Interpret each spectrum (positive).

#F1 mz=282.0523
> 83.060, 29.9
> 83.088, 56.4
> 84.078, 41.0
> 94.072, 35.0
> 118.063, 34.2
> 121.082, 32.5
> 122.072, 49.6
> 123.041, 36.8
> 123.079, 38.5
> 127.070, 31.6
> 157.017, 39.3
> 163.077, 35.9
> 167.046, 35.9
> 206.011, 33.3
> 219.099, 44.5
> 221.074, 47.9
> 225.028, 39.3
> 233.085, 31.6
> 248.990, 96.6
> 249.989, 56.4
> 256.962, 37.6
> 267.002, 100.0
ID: By mass alone: 83.060 C4H7N2+. RT 3.5 min.

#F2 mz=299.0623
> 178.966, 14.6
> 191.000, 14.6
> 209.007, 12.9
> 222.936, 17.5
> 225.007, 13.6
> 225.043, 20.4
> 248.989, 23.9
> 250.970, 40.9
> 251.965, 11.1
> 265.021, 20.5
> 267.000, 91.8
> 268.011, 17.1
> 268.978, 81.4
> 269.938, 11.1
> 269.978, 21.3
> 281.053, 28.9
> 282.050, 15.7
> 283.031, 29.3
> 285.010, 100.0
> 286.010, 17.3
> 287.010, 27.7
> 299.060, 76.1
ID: Neutral losses: H2O to 281.053. RT 6.0 min.

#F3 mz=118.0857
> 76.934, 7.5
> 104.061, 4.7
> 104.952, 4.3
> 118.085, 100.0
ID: Composition C5H12NO2+; not identified further. This scan alone may not settle the call. RT 8.4 min.

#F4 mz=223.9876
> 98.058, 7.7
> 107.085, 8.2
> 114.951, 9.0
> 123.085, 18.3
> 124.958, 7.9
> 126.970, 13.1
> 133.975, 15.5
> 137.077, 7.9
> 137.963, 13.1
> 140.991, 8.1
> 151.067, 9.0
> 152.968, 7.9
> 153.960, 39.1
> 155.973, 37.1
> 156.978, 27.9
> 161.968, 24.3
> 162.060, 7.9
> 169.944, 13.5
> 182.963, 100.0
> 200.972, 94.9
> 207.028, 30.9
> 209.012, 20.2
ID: Reads as inorganic or metal-containing ion. (p = 0.65). RT 10.0 min.

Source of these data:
Sample origin: Eggerthella lenta
Acquired on: maXis
Preparation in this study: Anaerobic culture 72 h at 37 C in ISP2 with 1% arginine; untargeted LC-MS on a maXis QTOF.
Setting: anaerobic, 37 C
Strain: MR1n12
Method: maXis
Time: 72 h
Medium: ISP2 with 1% arginine
Study: UCSF E lenta cultures of 30 isolates
Repository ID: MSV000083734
